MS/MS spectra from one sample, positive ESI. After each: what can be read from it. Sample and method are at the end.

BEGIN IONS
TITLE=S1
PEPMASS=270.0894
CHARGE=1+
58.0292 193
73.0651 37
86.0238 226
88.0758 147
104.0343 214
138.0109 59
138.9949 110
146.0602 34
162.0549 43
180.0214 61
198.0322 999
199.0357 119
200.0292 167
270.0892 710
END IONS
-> Ion formula probably C13H17ClNO3+. tR 199 s.
Annotated peaks: 58.0292: C2H4NO+; 86.0238: C3H4NO2+; 88.0758: C4H10NO+; 104.0343: C3H6NO3+; 138.0109: C7H5ClN+; 138.9949: C7H4ClO+; 162.0549: C9H8NO2+; 180.0214: C9H7ClNO+ (loss of C4H10O2); 198.0322: C9H9ClNO2+ (loss of C4H8O); 270.0892: precursor

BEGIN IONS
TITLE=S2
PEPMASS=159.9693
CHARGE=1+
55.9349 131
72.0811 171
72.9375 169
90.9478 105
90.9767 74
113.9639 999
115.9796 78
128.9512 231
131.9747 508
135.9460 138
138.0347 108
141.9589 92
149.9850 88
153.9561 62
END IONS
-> Likely inorganic or metal-containing ion. tR 183 s.

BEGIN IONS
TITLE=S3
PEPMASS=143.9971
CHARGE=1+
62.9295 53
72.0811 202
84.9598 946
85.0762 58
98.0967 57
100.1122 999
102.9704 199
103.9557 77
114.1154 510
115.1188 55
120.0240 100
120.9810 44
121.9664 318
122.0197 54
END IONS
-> Unassigned. tR 195 s.

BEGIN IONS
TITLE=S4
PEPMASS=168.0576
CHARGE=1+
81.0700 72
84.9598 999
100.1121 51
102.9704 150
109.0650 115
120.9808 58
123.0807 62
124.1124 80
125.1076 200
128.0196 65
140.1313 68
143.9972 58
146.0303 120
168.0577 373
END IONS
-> The ion is C9H11ClN+. Another ion of the same compound would help confirm this. Much of the strong signal is not assigned to this ion. tR 179 s.

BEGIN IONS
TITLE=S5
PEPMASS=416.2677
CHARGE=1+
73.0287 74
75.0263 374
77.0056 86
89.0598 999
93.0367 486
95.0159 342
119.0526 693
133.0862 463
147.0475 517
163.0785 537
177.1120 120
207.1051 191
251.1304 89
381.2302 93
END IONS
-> Small ions: 133.0862 C6H13O3+, 89.0598 C4H9O2+, 73.0287 C3H5O2+. Commonly read as 133.0862 (polyethylene glycol unit), 89.0598 (polyethylene glycol unit), though other structures fit. tR 191 s.

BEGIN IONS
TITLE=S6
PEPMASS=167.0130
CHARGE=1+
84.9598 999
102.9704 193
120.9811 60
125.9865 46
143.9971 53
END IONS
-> Likely inorganic or metal-containing ion. tR 176 s.

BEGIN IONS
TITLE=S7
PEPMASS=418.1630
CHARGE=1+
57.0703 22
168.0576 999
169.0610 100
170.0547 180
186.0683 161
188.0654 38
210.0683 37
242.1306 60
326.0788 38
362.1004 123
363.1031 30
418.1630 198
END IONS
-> [M+H]+ of C19H28ClNO7; probably CC(NC(C)(C)C)C(OC1OC(C(=O)O)C(O)C(O)C1O)c1cccc(Cl)c1 or a near isomer. tR 163 s.
Annotated peaks: 168.0576: C9H11ClN+; 186.0683: C9H13ClNO+; 242.1306: C13H21ClNO+; 362.1004: C15H21ClNO7+ (loss of C4H8); 418.1630: precursor
Ranked candidates for C19H28ClNO7 [M+H]+: 74% CC(NC(C)(C)C)C(OC1OC(C(=O)O)C(O)C(O)C1O)c1cccc(Cl)c1; 5% CC(C(O)c1cccc(Cl)c1)N(C1OC(C(=O)O)C(O)C(O)C1O)C(C)(C)C; 21% not listed

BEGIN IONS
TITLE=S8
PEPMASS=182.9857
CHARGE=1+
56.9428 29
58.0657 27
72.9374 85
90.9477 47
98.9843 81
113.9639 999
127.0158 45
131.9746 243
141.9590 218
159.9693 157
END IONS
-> Likely inorganic or metal-containing ion. tR 183 s.

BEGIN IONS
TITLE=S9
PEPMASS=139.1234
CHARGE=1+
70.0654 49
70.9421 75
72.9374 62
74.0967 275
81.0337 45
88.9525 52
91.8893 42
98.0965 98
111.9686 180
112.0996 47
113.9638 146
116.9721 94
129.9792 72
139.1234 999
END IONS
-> Ion formula probably C8H15N2+. A better scan would help confirm this. tR 209 s.

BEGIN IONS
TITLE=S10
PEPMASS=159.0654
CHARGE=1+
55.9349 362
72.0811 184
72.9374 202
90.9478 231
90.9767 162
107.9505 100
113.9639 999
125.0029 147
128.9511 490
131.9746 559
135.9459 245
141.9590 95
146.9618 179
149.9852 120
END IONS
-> The ion is C7H11O4+. May be an in-source fragment. Much of the strong signal is not assigned to this ion. tR 174 s.

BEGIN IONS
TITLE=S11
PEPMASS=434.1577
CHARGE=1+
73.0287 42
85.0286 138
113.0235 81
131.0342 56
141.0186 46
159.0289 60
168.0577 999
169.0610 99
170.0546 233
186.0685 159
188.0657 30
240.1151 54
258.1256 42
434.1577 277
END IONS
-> Likely formula C19H28ClNO8 ([M+H]+, ion C19H29ClNO8+). tR 161 s.
Annotated peaks: 73.0287: C3H5O2+; 85.0286: C4H5O2+; 113.0235: C5H5O3+; 131.0342: C5H7O4+; 141.0186: C6H5O4+; 159.0289: C6H7O5+; 168.0577: C9H11ClN+; 186.0685: C9H13ClNO+; 240.1151: C13H19ClNO+; 258.1256: C13H21ClNO2+; 434.1577: precursor

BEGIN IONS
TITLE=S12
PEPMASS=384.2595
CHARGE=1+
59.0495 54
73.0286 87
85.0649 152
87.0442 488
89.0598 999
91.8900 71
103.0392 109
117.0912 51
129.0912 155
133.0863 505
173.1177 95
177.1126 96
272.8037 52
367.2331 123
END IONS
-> Tentatively C=CCOCCOCCOCCOCCOCCOCCOCCO (C17H34O8, [M+NH4]+). Class: Organooxygen compounds. tR 176 s.
Annotated peaks: 59.0495: C3H7O+; 73.0286: C3H5O2+; 85.0649: C5H9O+; 87.0442: C4H7O2+; 89.0598: C4H9O2+; 103.0392: C4H7O3+; 117.0912: C6H13O2+; 129.0912: C7H13O2+; 133.0863: C6H13O3+; 173.1177: C9H17O3+; 177.1126: C8H17O4+; 367.2331: C17H35O8+ (loss of NH3)
Ranked candidates for C17H34O8 [M+NH4]+: 62% C=CCOCCOCCOCCOCCOCCOCCOCCO; 7% C=C(C)OCCOCCOCCOCCOCCOCCOCCO; 31% not listed

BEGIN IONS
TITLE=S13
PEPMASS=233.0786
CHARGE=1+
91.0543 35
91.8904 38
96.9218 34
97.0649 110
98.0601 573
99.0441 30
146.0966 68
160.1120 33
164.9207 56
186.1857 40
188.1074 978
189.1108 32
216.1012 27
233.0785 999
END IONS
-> Ion formula probably C11H14NaO4+. A better scan would help confirm this. Much of the strong signal is not assigned to this ion. tR 191 s.

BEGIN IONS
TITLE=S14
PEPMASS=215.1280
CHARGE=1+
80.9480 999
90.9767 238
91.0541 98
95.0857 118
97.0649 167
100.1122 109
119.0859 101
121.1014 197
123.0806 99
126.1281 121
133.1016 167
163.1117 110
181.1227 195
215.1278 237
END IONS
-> Ion formula probably C11H19O4+. Much of the strong signal is not assigned to this ion. tR 197 s.

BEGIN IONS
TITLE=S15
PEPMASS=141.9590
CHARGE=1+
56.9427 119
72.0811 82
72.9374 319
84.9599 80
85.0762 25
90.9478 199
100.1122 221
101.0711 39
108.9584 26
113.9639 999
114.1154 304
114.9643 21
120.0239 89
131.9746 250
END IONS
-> Likely inorganic or metal-containing ion. tR 169 s.

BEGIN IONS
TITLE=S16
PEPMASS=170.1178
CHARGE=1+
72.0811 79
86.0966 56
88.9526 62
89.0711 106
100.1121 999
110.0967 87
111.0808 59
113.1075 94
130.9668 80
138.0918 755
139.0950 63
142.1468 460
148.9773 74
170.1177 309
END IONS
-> Likely formula C9H15NO2 ([M+H]+, ion C9H16NO2+). tR 173 s.
Annotated peaks: 72.0811: C4H10N+ (loss of C5H6O2); 86.0966: C5H12N+ (loss of C4H4O2); 100.1121: C6H14N+ (loss of C3H2O2); 110.0967: C7H12N+ (loss of C2H4O2); 111.0808: C7H11O+ (loss of C2H5NO); 138.0918: C8H12NO+ (loss of CH4O); 170.1177: precursor

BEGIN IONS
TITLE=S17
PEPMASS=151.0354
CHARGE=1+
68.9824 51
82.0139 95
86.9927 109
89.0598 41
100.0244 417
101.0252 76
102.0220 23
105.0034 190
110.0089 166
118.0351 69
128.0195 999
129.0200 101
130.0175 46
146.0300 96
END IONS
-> Probably not a sample metabolite as such: magnesium adduct ion, MgC5H7N2O2+. tR 175 s.

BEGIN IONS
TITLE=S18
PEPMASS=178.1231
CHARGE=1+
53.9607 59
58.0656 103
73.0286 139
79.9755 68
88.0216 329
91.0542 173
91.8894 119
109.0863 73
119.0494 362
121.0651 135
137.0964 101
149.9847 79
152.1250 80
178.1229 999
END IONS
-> Ion formula probably C11H16NO+. tR 208 s.

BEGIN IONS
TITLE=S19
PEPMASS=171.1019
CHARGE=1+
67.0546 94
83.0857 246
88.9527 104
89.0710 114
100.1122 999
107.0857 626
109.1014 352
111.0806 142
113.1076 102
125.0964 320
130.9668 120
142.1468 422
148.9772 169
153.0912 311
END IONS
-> Likely formula C9H14O3 ([M+H]+, ion C9H15O3+). tR 159 s.

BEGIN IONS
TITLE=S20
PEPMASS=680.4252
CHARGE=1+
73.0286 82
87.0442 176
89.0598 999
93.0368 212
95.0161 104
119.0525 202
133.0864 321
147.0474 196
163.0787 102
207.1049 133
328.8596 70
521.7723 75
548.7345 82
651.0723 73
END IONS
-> Small ions: 133.0864 C6H13O3+, 89.0598 C4H9O2+, 87.0442 C4H7O2+, 73.0286 C3H5O2+. Commonly read as 133.0864 (polyethylene glycol unit), 89.0598 (polyethylene glycol unit), though other structures fit. tR 206 s.

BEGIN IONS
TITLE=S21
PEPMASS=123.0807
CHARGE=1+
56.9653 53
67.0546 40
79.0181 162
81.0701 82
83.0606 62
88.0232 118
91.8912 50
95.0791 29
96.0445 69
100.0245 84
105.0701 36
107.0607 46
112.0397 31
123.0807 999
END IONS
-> Likely formula C8H10O ([M+H]+, ion C8H11O+). tR 205 s.

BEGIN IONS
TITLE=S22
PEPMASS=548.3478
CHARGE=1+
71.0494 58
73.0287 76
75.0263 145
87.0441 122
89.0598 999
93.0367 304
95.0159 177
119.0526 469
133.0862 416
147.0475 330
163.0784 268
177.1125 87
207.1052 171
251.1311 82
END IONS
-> Small ions: 133.0862 C6H13O3+, 89.0598 C4H9O2+, 87.0441 C4H7O2+, 73.0287 C3H5O2+, 71.0494 C4H7O+. Commonly read as 133.0862 (polyethylene glycol unit), 89.0598 (polyethylene glycol unit), though other structures fit. tR 200 s.

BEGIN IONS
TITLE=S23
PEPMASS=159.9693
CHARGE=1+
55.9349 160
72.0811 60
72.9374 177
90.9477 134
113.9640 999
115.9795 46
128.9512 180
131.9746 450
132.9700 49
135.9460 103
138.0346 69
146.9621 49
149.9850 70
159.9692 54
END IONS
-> Likely inorganic or metal-containing ion. tR 155 s.

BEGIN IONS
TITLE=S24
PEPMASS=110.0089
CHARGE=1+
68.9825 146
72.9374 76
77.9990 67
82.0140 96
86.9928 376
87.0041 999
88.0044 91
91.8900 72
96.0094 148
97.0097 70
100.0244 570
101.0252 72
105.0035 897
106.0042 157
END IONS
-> Probably not a sample metabolite as such: magnesium adduct ion, MgC3H4NO2+. tR 200 s.

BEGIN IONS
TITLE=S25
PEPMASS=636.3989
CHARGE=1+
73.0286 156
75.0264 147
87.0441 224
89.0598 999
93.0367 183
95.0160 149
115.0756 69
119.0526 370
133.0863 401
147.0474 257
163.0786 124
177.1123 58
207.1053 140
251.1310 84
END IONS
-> Small ions: 133.0863 C6H13O3+, 115.0756 C6H11O2+, 89.0598 C4H9O2+, 87.0441 C4H7O2+, 73.0286 C3H5O2+. Commonly read as 133.0863 (polyethylene glycol unit), 89.0598 (polyethylene glycol unit), though other structures fit. tR 204 s.

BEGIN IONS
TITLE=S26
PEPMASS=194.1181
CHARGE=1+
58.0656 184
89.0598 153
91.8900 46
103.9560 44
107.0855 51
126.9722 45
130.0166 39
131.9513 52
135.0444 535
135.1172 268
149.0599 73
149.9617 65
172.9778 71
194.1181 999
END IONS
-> Ion formula probably C11H16NO2+. tR 178 s.
Annotated peaks: 58.0656: C3H8N+; 107.0855: C8H11+ (loss of C3H5NO2); 135.0444: C8H7O2+ (loss of C3H9N); 135.1172: C10H15+ (loss of CHNO2); 149.0599: C9H9O2+ (loss of C2H7N); 194.1181: precursor
Ranked candidates for C11H16NO2 [M]+: 47% (3-carboxyphenyl)methyl-trimethylazanium, C[N+](C)(C)Cc1cccc(C(=O)O)c1; 5% (4-carboxyphenyl)methyl-trimethylazanium, C[N+](C)(C)Cc1ccc(C(=O)O)cc1; 48% not listed

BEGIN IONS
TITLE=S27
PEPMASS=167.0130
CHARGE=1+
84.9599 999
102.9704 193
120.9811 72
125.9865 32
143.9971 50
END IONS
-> Likely inorganic or metal-containing ion. tR 155 s.

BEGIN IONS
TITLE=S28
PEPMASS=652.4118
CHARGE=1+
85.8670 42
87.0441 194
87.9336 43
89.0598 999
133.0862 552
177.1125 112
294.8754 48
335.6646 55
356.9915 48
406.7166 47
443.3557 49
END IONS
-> Likely HO-PEG14-OH, OCCOCCOCCOCCOCCOCCOCCOCCOCCOCCOCCOCCOCCOCCO (C28H58O15, [M+NH4]+). tR 171 s.
Annotated peaks: 87.0441: C4H7O2+; 89.0598: C4H9O2+ (piece *CCOCCO); 133.0862: C6H13O3+ (piece *CCOCCOCCO); 177.1125: C8H17O4+ (piece *CCOCCOCCOCCO)
Ranked candidates for C28H58O15 [M+NH4]+: 84% HO-PEG14-OH, OCCOCCOCCOCCOCCOCCOCCOCCOCCOCCOCCOCCOCCOCCO; 16% not listed

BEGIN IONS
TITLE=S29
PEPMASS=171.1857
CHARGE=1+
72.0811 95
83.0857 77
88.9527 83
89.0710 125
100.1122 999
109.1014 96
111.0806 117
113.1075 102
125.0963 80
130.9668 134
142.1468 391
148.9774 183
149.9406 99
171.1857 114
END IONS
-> Likely formula C10H22N2 ([M+H]+, ion C10H23N2+). tR 155 s.
Annotated peaks: 72.0811: C4H10N+ (loss of C6H13N); 83.0857: C6H11+ (loss of C4H12N2); 100.1122: C6H14N+ (loss of C4H9N); 113.1075: C6H13N2+ (loss of C4H10); 171.1857: precursor

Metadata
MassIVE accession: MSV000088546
